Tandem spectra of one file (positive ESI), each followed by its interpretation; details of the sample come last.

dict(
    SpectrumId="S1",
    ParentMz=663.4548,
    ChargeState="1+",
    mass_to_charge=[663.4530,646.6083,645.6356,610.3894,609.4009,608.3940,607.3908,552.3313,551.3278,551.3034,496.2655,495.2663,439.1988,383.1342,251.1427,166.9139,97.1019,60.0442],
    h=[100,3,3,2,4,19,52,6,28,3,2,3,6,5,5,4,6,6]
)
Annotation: Ion C42H64O4P+, likely [M+H]+ of C42H63O4P; structure open. A better scan would help confirm this. tR 731 s.
Structure candidates for C42H63O4P [M+H]+, most likely first: Tris(2,4-di-tert-butylphenyl)phosphate, CC(C)(C)c1ccc(OP(=O)(Oc2ccc(C(C)(C)C)cc2C(C)(C)C)Oc2ccc(C(C)(C)C)cc2C(C)(C)C)c(C(C)(C)C)c1 28%; tris(2,5-ditert-butylphenyl) phosphate, CC(C)(C)c1ccc(C(C)(C)C)c(OP(=O)(Oc2cc(C(C)(C)C)ccc2C(C)(C)C)Oc2cc(C(C)(C)C)ccc2C(C)(C)C)c1 3%; something else 69%
Annotated peaks: 663.4530 C42H64O4P+ (precursor); 607.3908 C38H56O4P+ loss of C4H8; 551.3278 C34H48O4P+; 495.2663 C30H40O4P+; 251.1427 C18H19O+; 97.1019 C7H13+

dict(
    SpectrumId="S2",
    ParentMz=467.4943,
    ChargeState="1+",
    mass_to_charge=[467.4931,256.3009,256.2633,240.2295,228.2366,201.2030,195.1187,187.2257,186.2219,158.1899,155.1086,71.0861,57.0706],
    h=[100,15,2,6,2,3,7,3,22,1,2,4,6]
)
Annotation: Composition C30H63N2O+; not identified further. tR 731 s.

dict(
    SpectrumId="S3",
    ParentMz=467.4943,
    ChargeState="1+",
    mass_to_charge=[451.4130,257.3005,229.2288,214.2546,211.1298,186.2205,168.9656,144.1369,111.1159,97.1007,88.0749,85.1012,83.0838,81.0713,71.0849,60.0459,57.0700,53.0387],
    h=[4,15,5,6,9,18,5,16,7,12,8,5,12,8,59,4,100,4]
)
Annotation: Composition C30H63N2O+; not identified further. A better scan would help confirm this. tR 731 s.
Annotated peaks: 111.1159 C8H15+; 97.1007 C7H13+; 88.0749 C4H10NO+; 85.1012 C6H13+; 71.0849 C5H11+; 57.0700 C4H9+

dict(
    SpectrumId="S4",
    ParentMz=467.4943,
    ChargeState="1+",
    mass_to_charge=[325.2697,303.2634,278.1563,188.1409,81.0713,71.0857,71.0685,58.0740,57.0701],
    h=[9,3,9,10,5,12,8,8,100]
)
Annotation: Composition C30H63N2O+; not identified further. A better scan would help confirm this. tR 731 s.
Annotated peaks: 71.0857 C5H11+; 57.0701 C4H9+

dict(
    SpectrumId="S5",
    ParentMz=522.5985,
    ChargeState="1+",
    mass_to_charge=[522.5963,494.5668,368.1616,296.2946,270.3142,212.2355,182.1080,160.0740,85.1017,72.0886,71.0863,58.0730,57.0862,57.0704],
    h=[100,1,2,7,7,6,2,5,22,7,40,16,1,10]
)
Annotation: [M+H]+ of C36H75N; a weak lead is N,N-dimethyltetratriacontan-1-amine, CCCCCCCCCCCCCCCCCCCCCCCCCCCCCCCCCCN(C)C or something close to it. tR 731 s.
Structure candidates for C36H75N [M+H]+, most likely first: N,N-dimethyltetratriacontan-1-amine, CCCCCCCCCCCCCCCCCCCCCCCCCCCCCCCCCCN(C)C 28%; N,N-Didodecyl-1-dodecanamine, CCCCCCCCCCCCN(CCCCCCCCCCCC)CCCCCCCCCCCC 12%; something else 60%
Annotated peaks: 522.5963 C36H76N+ (precursor); 270.3142 C18H40N+; 85.1017 C6H13+; 71.0863 C5H11+; 57.0704 C4H9+

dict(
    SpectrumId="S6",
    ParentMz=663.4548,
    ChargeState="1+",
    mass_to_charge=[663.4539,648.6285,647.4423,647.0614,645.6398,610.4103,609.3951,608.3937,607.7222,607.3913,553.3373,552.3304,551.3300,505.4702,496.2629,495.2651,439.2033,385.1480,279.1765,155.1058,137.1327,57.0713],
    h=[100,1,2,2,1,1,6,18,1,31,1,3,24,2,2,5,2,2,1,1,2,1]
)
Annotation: Ion C42H64O4P+, likely [M+H]+ of C42H63O4P; structure open. A better scan would help confirm this. tR 732 s.
Structure candidates for C42H63O4P [M+H]+, most likely first: Tris(2,4-di-tert-butylphenyl)phosphate, CC(C)(C)c1ccc(OP(=O)(Oc2ccc(C(C)(C)C)cc2C(C)(C)C)Oc2ccc(C(C)(C)C)cc2C(C)(C)C)c(C(C)(C)C)c1 28%; tris(2,5-ditert-butylphenyl) phosphate, CC(C)(C)c1ccc(C(C)(C)C)c(OP(=O)(Oc2cc(C(C)(C)C)ccc2C(C)(C)C)Oc2cc(C(C)(C)C)ccc2C(C)(C)C)c1 3%; something else 69%
Annotated peaks: 663.4539 C42H64O4P+ (precursor); 607.3913 C38H56O4P+ loss of C4H8; 551.3300 C34H48O4P+; 495.2651 C30H40O4P+; 439.2033 C26H32O4P+; 137.1327 C10H17+

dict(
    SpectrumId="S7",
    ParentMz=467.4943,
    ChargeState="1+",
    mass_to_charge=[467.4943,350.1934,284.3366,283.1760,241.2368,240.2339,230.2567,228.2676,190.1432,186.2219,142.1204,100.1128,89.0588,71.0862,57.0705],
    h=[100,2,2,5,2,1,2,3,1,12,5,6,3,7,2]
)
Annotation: Best ion formula, uncertain: C30H63N2O+. tR 732 s.
Structure candidates for C30H62N2O [M+H]+, most likely first: 27-methyloctacosylurea, CC(C)CCCCCCCCCCCCCCCCCCCCCCCCCCNC(N)=O 5%; nonacosylurea, CCCCCCCCCCCCCCCCCCCCCCCCCCCCCNC(N)=O 5%; something else 90%
Annotated peaks: 467.4943 C30H63N2O+ (precursor); 228.2676 C15H34N+; 186.2219 C12H28N+; 100.1128 C6H14N+; 71.0862 C5H11+; 57.0705 C4H9+

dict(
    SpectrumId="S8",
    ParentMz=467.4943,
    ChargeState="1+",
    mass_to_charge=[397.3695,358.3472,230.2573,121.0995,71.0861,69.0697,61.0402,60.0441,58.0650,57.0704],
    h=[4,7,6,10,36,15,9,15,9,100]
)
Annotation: Best ion formula, uncertain: C30H63N2O+. tR 732 s.
Annotated peaks: 71.0861 C5H11+; 69.0697 C5H9+; 60.0441 C2H6NO+; 58.0650 C3H8N+; 57.0704 C4H9+

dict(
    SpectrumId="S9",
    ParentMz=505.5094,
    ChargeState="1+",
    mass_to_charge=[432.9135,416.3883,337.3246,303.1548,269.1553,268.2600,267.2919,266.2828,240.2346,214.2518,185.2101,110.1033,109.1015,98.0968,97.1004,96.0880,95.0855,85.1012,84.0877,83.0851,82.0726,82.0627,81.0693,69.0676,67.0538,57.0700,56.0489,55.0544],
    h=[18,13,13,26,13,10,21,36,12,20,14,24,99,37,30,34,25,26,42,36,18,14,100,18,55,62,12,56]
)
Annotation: Best ion formula, uncertain: C33H65N2O+. tR 733 s.
Structure candidates for C33H64N2O [M+H]+, most likely first: CCCCCC=CCC=CCCCCCCCCNC(=O)NCCCCCCCCCCCCCC (in silico) 17%; something else 83%
Annotated peaks: 214.2518 C14H32N+; 109.1015 C8H13+; 98.0968 C6H12N+; 97.1004 C7H13+; 95.0855 C7H11+; 85.1012 C6H13+; 83.0851 C6H11+; 81.0693 C6H9+; 67.0538 C5H7+; 57.0700 C4H9+; 56.0489 C3H6N+; 55.0544 C4H7+

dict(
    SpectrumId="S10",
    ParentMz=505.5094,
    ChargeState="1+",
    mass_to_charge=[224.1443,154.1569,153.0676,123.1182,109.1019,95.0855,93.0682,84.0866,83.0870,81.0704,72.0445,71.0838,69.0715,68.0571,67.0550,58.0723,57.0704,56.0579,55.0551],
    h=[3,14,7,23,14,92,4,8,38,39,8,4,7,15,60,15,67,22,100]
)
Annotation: Best ion formula, uncertain: C33H65N2O+. A better scan would help confirm this. tR 733 s.
Structure candidates for C33H64N2O [M+H]+, most likely first: CCCCCC=CCC=CCCCCCCCCNC(=O)NCCCCCCCCCCCCCC (in silico) 11%; something else 89%
Annotated peaks: 109.1019 C8H13+; 95.0855 C7H11+; 81.0704 C6H9+; 72.0445 C3H6NO+; 67.0550 C5H7+; 57.0704 C4H9+; 55.0551 C4H7+

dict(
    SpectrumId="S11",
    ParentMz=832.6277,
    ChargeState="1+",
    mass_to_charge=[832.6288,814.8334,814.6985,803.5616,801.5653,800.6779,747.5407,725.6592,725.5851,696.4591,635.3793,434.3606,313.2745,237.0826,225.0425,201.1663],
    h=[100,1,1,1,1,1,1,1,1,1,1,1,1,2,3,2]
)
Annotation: Best ion formula, uncertain: C47H87NNaO9+. A better scan would help confirm this. tR 733 s.

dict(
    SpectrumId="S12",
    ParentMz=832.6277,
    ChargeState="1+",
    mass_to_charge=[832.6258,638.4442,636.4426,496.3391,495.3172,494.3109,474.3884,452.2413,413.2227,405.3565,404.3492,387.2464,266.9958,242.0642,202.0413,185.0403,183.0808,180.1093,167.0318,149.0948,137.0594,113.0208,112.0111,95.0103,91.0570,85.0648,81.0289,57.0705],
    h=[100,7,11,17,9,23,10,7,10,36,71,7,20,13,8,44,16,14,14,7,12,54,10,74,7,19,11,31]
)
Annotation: Likely the lipid HexCer 41:3;O3 (C47H87NO9, [M+Na]+). A better scan would help confirm this. tR 734 s.
Annotated peaks: 832.6258 C47H87NNaO9+ (precursor); 636.4426 C34H63NNaO8+; 496.3391 C28H48O7+•; 494.3109 C27H44NO7+; 405.3565 C23H49O5+; 404.3492 C24H47NNaO2+; 242.0642 C8H13NNaO6+; 183.0808 C13H11O+; 167.0318 C6H8NaO4+; 137.0594 C8H9O2+; 113.0208 C3H6NaO3+; 95.0103 C3H4NaO2+; 85.0648 C5H9O+; 57.0705 C4H9+

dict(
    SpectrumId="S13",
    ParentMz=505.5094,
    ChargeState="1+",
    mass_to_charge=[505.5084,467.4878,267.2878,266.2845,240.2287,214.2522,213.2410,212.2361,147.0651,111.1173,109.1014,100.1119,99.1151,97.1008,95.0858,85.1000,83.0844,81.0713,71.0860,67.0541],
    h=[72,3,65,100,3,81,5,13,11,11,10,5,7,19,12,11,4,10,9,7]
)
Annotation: Best ion formula, uncertain: C33H65N2O+. tR 734 s.
Structure candidates for C33H64N2O [M+H]+, most likely first: CCCCCC=CCC=CCCCCCCCCNC(=O)NCCCCCCCCCCCCCC (in silico) 18%; something else 82%
Annotated peaks: 505.5084 C33H65N2O+ (precursor); 266.2845 C18H36N+; 214.2522 C14H32N+; 111.1173 C8H15+; 109.1014 C8H13+; 100.1119 C6H14N+; 97.1008 C7H13+; 95.0858 C7H11+; 71.0860 C5H11+; 67.0541 C5H7+

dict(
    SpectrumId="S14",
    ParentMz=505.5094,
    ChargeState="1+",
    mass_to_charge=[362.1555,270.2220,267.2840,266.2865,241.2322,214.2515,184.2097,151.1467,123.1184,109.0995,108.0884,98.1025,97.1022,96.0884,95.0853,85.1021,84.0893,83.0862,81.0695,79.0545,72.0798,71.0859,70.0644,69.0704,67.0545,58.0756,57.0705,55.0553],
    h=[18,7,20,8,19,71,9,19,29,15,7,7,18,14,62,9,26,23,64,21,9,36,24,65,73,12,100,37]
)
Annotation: Best ion formula, uncertain: C33H65N2O+. tR 734 s.
Structure candidates for C33H64N2O [M+H]+, most likely first: CCCCCC=CCC=CCCCCCCCCNC(=O)NCCCCCCCCCCCCCC (in silico) 17%; something else 83%
Annotated peaks: 95.0853 C7H11+; 85.1021 C6H13+; 83.0862 C6H11+; 81.0695 C6H9+; 79.0545 C6H7+; 72.0798 C4H10N+; 71.0859 C5H11+; 70.0644 C4H8N+; 69.0704 C5H9+; 67.0545 C5H7+; 57.0705 C4H9+

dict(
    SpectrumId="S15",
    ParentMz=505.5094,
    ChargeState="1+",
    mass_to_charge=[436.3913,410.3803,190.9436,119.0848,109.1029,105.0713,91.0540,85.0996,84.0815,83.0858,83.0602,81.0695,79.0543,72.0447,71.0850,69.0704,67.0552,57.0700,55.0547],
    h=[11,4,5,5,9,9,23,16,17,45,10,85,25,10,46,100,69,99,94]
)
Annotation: Best ion formula, uncertain: C33H65N2O+. A better scan would help confirm this. tR 734 s.
Structure candidates for C33H64N2O [M+H]+, most likely first: CCCCCC=CCC=CCCCCCCCCNC(=O)NCCCCCCCCCCCCCC (in silico) 11%; something else 89%
Annotated peaks: 119.0848 C9H11+; 91.0540 C7H7+; 84.0815 C5H10N+; 83.0858 C6H11+; 83.0602 C4H7N2+; 81.0695 C6H9+; 79.0543 C6H7+; 72.0447 C3H6NO+; 71.0850 C5H11+; 69.0704 C5H9+; 67.0552 C5H7+; 57.0700 C4H9+; 55.0547 C4H7+

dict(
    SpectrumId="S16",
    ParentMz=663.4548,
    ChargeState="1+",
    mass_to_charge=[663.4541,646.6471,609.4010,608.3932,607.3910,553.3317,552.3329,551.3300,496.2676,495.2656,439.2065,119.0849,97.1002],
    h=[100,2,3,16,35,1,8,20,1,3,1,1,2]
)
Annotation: Composition C42H64O4P+; not identified further. A better scan would help confirm this. tR 734 s.
Structure candidates for C42H63O4P [M+H]+, most likely first: Tris(2,4-di-tert-butylphenyl)phosphate, CC(C)(C)c1ccc(OP(=O)(Oc2ccc(C(C)(C)C)cc2C(C)(C)C)Oc2ccc(C(C)(C)C)cc2C(C)(C)C)c(C(C)(C)C)c1 16%; tris(2,6-ditert-butylphenyl) phosphate, CC(C)(C)c1cccc(C(C)(C)C)c1OP(=O)(Oc1c(C(C)(C)C)cccc1C(C)(C)C)Oc1c(C(C)(C)C)cccc1C(C)(C)C 5%; something else 79%
Annotated peaks: 663.4541 C42H64O4P+ (precursor); 607.3910 C38H56O4P+ loss of C4H8; 551.3300 C34H48O4P+; 495.2656 C30H40O4P+; 97.1002 C7H13+

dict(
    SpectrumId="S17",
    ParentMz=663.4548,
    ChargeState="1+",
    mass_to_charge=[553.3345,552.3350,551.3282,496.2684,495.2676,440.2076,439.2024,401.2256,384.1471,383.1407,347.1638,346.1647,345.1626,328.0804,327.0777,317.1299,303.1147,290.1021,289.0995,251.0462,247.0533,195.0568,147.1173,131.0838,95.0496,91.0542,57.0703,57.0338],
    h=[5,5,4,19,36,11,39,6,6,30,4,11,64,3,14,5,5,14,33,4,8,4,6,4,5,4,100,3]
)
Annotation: [M+H]+ of C42H63O4P; a weak lead is tris(2,5-ditert-butylphenyl) phosphate, CC(C)(C)c1ccc(C(C)(C)C)c(OP(=O)(Oc2cc(C(C)(C)C)ccc2C(C)(C)C)Oc2cc(C(C)(C)C)ccc2C(C)(C)C)c1 or something close to it. tR 734 s.
Structure candidates for C42H63O4P [M+H]+, most likely first: Tris(2,4-di-tert-butylphenyl)phosphate, CC(C)(C)c1ccc(OP(=O)(Oc2ccc(C(C)(C)C)cc2C(C)(C)C)Oc2ccc(C(C)(C)C)cc2C(C)(C)C)c(C(C)(C)C)c1 20%; tris(3,5-ditert-butylphenyl) phosphate, CC(C)(C)c1cc(OP(=O)(Oc2cc(C(C)(C)C)cc(C(C)(C)C)c2)Oc2cc(C(C)(C)C)cc(C(C)(C)C)c2)cc(C(C)(C)C)c1 15%; tris(2,5-ditert-butylphenyl) phosphate, CC(C)(C)c1ccc(C(C)(C)C)c(OP(=O)(Oc2cc(C(C)(C)C)ccc2C(C)(C)C)Oc2cc(C(C)(C)C)ccc2C(C)(C)C)c1 3%; tris(3,4-ditert-butylphenyl) phosphate, CC(C)(C)c1ccc(OP(=O)(Oc2ccc(C(C)(C)C)c(C(C)(C)C)c2)Oc2ccc(C(C)(C)C)c(C(C)(C)C)c2)cc1C(C)(C)C 3%; something else 59%
Annotated peaks: 551.3282 C34H48O4P+; 495.2676 C30H40O4P+; 439.2024 C26H32O4P+; 383.1407 C22H24O4P+; 327.0777 C18H16O4P+; 317.1299 C18H22O3P+; 303.1147 C17H20O3P+; 289.0995 C16H18O3P+; 147.1173 C11H15+; 95.0496 C6H7O+; 91.0542 C7H7+; 57.0703 C4H9+

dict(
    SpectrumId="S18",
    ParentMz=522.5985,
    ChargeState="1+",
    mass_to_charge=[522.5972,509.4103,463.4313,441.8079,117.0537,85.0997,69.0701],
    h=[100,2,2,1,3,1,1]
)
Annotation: Best ion formula, uncertain: C36H76N+. tR 735 s.

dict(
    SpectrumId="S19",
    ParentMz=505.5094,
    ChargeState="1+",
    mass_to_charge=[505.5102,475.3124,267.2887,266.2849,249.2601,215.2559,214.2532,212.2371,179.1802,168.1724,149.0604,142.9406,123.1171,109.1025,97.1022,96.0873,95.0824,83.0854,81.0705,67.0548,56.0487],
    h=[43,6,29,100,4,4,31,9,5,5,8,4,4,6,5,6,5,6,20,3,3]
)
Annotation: Best ion formula, uncertain: C33H65N2O+. tR 735 s.
Structure candidates for C33H64N2O [M+H]+, most likely first: CCCCCC=CCC=CCCCCCCCCNC(=O)NCCCCCCCCCCCCCC (in silico) 18%; something else 82%
Annotated peaks: 505.5102 C33H65N2O+ (precursor); 266.2849 C18H36N+; 214.2532 C14H32N+; 212.2371 C14H30N+; 179.1802 C13H23+; 123.1171 C9H15+; 83.0854 C6H11+; 81.0705 C6H9+

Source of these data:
Species: Tunicata
Instrument: 6545 Q-TOF LC/MS
Preparation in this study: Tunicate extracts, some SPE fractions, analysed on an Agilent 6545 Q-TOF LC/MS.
Method: Agilent 6545 Q-TOF LC/MS
Material: tunicate
Study: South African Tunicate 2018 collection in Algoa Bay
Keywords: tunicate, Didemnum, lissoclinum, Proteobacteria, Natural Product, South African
